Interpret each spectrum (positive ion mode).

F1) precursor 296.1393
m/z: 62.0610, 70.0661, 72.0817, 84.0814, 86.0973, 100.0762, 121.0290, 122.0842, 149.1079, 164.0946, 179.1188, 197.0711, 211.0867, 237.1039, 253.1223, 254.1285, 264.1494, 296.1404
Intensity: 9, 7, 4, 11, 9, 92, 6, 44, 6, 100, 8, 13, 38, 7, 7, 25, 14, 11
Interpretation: Ranked ion formulas (unconfirmed): C17H18N3O2+ (64% of fragment height). The first would be C17H17N3O2 as [M+H]+. Under C17H18N3O2+: peaks explained: 237.1039 C15H13N2O+, 211.0867 C13H11N2O+, 197.0711 C12H9N2O+, 149.1079 C9H13N2+, 121.0290 C7H5O2+, 100.0762 C5H10NO+, 86.0973 C5H12N+, 84.0814 C5H10N+, 72.0817 C4H10N+, 70.0661 C4H8N+, 62.0610 C2H8NO+. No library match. tR 8.5 min.

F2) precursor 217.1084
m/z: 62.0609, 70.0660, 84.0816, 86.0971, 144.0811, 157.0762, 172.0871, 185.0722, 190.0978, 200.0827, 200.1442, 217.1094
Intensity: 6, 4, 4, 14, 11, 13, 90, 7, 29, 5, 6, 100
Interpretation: Likely formula C11H12N4O ([M+H]+, ion C11H13N4O+). tR 8.5 min.
Assigned peaks: 62.0609 C2H8NO+ loss of C9H5N3; 70.0660 C4H8N+ loss of C7H5N3O; 84.0816 C5H10N+ loss of C6H3N3O; 144.0811 C10H10N+ loss of CH3N3O; 157.0762 C10H9N2+ loss of CH4N2O; 172.0871 C10H10N3+ loss of CH3NO; 190.0978 C10H12N3O+ loss of HCN; 200.0827 C11H10N3O+ loss of NH3; 217.1094 C11H13N4O+ precursor

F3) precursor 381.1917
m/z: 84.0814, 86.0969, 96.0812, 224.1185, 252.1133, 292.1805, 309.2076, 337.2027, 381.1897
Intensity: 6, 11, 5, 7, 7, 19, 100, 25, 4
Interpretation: Precursor loses CO2 to 337.2027. Fragments with one fitting formula: 86.0969 C5H12N+, 84.0814 C5H10N+. No confident formula. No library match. tR 8.5 min.

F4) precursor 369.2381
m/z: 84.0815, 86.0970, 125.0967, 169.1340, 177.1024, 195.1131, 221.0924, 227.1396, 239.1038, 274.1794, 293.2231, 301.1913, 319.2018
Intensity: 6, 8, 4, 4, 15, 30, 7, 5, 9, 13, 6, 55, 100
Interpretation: Ion formula probably C19H33N2O5+. tR 8.5 min.

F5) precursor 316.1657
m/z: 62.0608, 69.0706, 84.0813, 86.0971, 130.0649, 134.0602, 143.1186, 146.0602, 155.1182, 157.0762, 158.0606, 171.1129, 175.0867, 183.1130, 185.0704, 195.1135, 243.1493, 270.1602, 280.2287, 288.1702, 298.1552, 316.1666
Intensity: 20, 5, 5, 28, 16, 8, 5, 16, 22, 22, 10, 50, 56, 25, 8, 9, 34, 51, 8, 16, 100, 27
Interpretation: Tentatively CC(C)CC1NC(=O)C2CC3(O)c4ccccc4NC3N2C1=O or a related isomer (C17H21N3O3, [M+H]+). Class: Indoles and derivatives. tR 8.5 min.
Assigned peaks: 62.0608 C2H8NO+; 69.0706 C5H9+; 84.0813 C5H10N+; 86.0971 C5H12N+; 130.0649 C9H8N+ loss of C8H14N2O3; 134.0602 C8H8NO+ loss of C9H14N2O2; 143.1186 C7H15N2O+ loss of C10H7NO2; 146.0602 C9H8NO+ loss of C8H14N2O2; 155.1182 C8H15N2O+ loss of C9H7NO2; 157.0762 C10H9N2+ loss of C7H13NO3; 158.0606 C10H8NO+ loss of C7H14N2O2; 171.1129 C8H15N2O2+ loss of C9H7NO; 175.0867 C10H11N2O+ loss of C7H11NO2; 183.1130 C9H15N2O2+ loss of C8H7NO; 195.1135 C10H15N2O2+ loss of C7H7NO; 243.1493 C15H19N2O+ loss of C2H3NO2; 316.1666 C17H22N3O3+ precursor
Structure candidates for C17H21N3O3 [M+H]+, most likely first: 0.58 CC(C)CC1NC(=O)C2CC3(O)c4ccccc4NC3N2C1=O; 0.08 CCC(C)C1NC(=O)C2CC3(O)c4ccccc4NC3N2C1=O (in silico); 0.34 other

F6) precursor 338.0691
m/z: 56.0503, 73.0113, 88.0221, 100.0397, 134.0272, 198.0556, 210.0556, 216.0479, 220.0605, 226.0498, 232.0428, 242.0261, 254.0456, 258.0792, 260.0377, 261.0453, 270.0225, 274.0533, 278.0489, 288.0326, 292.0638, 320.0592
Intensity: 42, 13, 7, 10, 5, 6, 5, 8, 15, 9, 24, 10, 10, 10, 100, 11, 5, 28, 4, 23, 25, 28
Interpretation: Likely formula C15H15NO6S ([M+H]+, ion C15H16NO6S+). tR 8.5 min.
Assigned peaks: 56.0503 C3H6N+; 73.0113 C3H5S+; 88.0221 C3H6NS+; 100.0397 C4H6NO2+; 134.0272 C4H8NO2S+; 198.0556 C12H8NO2+ loss of C3H8O4S; 210.0556 C13H8NO2+ loss of C2H8O4S; 216.0479 C12H10NOS+ loss of C3H6O5; 220.0605 C11H10NO4+ loss of C4H6O2S; 232.0428 C12H10NO2S+ loss of C3H6O4; 254.0456 C14H8NO4+ loss of CH8O2S; 260.0377 C13H10NO3S+ loss of C2H6O3; 270.0225 C14H8NO3S+ loss of CH8O3; 278.0489 C13H12NO4S+ loss of C2H4O2; 320.0592 C15H14NO5S+ loss of H2O

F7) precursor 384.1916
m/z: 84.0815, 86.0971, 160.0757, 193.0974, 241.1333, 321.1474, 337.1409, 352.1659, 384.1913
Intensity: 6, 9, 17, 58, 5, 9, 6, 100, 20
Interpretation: Likely formula C21H25N3O4 ([M+H]+, ion C21H26N3O4+). tR 8.6 min.

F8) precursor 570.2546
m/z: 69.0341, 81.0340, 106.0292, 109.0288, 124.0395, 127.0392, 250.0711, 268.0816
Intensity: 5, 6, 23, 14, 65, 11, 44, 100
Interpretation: Ion formula probably C27H40NO12+. tR 8.6 min.
Assigned peaks: 69.0341 C4H5O+; 81.0340 C5H5O+; 106.0292 C6H4NO+; 109.0288 C6H5O2+; 124.0395 C6H6NO2+; 127.0392 C6H7O3+; 250.0711 C12H12NO5+

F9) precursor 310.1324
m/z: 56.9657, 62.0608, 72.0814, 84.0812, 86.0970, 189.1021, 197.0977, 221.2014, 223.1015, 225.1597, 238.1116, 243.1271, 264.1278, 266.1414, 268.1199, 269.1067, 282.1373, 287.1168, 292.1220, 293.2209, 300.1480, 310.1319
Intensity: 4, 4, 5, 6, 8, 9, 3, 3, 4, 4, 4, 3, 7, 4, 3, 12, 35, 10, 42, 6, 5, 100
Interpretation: Precursor loses H2O to 292.1220, CH2O2 to 264.1278. Fragments with one fitting formula: 86.0970 C5H12N+, 84.0812 C5H10N+, 72.0814 C4H10N+, 62.0608 C2H8NO+. Possible markers: 86.0970 (leucine or isoleucine immonium). Ranked ion formulas (unconfirmed): C12H24NO6S+ (59% of fragment height); C15H21ClN3O2+ (62% of fragment height). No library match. tR 8.6 min.

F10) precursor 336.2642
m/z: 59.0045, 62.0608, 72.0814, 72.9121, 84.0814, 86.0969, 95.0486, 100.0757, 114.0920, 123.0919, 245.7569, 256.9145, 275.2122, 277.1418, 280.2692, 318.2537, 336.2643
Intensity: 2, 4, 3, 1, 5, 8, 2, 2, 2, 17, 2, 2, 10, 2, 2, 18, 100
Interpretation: Ion formula probably C19H34N3O2+. tR 8.7 min.
Assigned peaks: 62.0608 C2H8NO+; 72.0814 C4H10N+; 84.0814 C5H10N+; 86.0969 C5H12N+; 95.0486 C6H7O+; 100.0757 C5H10NO+; 114.0920 C6H12NO+; 123.0919 C7H11N2+; 275.2122 C17H27N2O+ loss of C2H7NO; 336.2643 C19H34N3O2+ precursor

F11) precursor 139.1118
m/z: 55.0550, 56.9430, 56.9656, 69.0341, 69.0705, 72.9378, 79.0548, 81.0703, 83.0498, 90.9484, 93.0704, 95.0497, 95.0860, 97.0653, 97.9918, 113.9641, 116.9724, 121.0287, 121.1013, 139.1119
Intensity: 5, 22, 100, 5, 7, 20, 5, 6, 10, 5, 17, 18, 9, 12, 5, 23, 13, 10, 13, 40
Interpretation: Ion formula C9H15O+; adduct and structure open. Much of the strong signal is not assigned to this ion. tR 8.7 min.

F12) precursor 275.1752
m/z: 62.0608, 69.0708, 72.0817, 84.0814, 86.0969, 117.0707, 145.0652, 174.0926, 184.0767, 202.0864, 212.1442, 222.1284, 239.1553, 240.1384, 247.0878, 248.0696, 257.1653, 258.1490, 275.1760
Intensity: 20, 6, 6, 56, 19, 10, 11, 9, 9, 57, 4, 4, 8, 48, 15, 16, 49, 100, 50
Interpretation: Ion formula probably C16H23N2O2+. tR 8.7 min.
Assigned peaks: 62.0608 C2H8NO+; 69.0708 C5H9+; 72.0817 C4H10N+; 84.0814 C5H10N+ loss of C11H13NO2; 86.0969 C5H12N+ loss of C11H11NO2; 117.0707 C9H9+ loss of C7H14N2O2; 145.0652 C10H9O+ loss of C6H14N2O; 174.0926 C11H12NO+ loss of C5H11NO; 202.0864 C12H12NO2+ loss of C4H11N; 212.1442 C15H18N+ loss of CH5NO2; 222.1284 C16H16N+ loss of 2 H2O + NH3; 239.1553 C16H19N2+ loss of 2 H2O; 240.1384 C16H18NO+ loss of H2O + NH3; 257.1653 C16H21N2O+ loss of H2O; 258.1490 C16H20NO2+ loss of NH3; 275.1760 C16H23N2O2+ precursor

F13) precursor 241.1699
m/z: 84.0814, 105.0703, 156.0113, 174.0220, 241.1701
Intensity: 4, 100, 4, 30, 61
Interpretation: Likely formula C16H20N2 ([M+H]+, ion C16H21N2+). tR 8.7 min.
Assigned peaks: 84.0814 C5H10N+ loss of C11H11N; 105.0703 C8H9+ loss of C8H12N2; 241.1701 C16H21N2+ precursor
Structure candidates for C16H20N2 [M+H]+, most likely first: 0.11 4-[2-[(4-methylphenyl)methylamino]ethyl]aniline, Cc1ccc(CNCCc2ccc(N)cc2)cc1; 0.89 other

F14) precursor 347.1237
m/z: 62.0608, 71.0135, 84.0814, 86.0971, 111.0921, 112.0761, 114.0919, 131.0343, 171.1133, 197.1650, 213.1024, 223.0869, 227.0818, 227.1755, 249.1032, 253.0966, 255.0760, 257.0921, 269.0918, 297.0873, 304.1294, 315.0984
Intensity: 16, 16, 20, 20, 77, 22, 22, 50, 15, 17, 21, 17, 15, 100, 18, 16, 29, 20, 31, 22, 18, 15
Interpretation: Precursor loses CH4O to 315.0984. Fragments with one fitting formula: 171.1133 C8H15N2O2+, 131.0343 C5H7O4+, 114.0919 C6H12NO+, 112.0761 C6H10NO+, 111.0921 C6H11N2+, 86.0971 C5H12N+, 84.0814 C5H10N+, 71.0135 C3H3O2+, 62.0608 C2H8NO+. Possible markers: 86.0971 (leucine or isoleucine immonium), 84.0814 (lysine or pipecolate immonium). No confident formula. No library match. tR 8.7 min.

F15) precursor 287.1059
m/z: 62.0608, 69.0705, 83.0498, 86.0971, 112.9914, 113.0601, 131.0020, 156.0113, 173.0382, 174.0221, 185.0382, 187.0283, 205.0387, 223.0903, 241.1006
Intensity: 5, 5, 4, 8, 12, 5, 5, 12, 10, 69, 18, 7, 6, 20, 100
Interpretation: Precursor loses CH2O2 to 241.1006, CH2O2 + H2O to 223.0903. Fragments with one fitting formula: 113.0601 C6H9O2+, 86.0971 C5H12N+. No confident formula. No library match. tR 8.7 min.

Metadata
Species: Caenorhabditis elegans
Acquired on: Q Exactive HF
Study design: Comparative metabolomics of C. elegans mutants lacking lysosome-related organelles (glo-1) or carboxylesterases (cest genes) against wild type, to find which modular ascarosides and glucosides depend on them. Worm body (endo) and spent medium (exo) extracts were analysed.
Material: spent medium (exo-metabolome)
Method: MS2 acquisition: top5
Genotype: glo-1 null mutant
Dataset: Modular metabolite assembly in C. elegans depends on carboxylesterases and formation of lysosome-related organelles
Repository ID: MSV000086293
